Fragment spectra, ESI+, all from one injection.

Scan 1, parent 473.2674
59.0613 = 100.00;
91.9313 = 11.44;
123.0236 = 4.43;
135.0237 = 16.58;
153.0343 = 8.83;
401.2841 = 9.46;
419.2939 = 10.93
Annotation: Small ions: 59.0613 C2H7N2+. Ranked ion formulas (unconfirmed): C27H38KN4O+ (score 0.76, explains 75%). The first would be C27H38N4O as [M+K]+. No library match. It comes off at 409 s.

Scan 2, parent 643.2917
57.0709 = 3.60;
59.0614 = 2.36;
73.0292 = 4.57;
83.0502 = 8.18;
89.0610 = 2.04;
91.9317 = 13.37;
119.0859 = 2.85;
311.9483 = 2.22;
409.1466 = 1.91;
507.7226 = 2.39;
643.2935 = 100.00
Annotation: Best ion formula, uncertain: C33H50NaO7P2+. This ion alone may not settle the call. It comes off at 410 s.
Peak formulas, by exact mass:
  57.0709 C4H9+
  73.0292 C3H5O2+
  83.0502 C5H7O+
  119.0859 C9H11+
  643.2935 C33H50NaO7P2+ (precursor)

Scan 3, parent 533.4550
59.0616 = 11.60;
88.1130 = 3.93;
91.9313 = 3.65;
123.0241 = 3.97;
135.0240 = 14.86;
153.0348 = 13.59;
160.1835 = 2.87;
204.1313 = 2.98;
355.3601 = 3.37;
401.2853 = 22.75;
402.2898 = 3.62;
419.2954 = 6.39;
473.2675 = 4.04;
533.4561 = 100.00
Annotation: Composition C32H62NaO4+; not identified further. This ion alone may not settle the call. It comes off at 409 s.

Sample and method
Sample origin: Homo sapiens
MS platform: Q-Exactive
Study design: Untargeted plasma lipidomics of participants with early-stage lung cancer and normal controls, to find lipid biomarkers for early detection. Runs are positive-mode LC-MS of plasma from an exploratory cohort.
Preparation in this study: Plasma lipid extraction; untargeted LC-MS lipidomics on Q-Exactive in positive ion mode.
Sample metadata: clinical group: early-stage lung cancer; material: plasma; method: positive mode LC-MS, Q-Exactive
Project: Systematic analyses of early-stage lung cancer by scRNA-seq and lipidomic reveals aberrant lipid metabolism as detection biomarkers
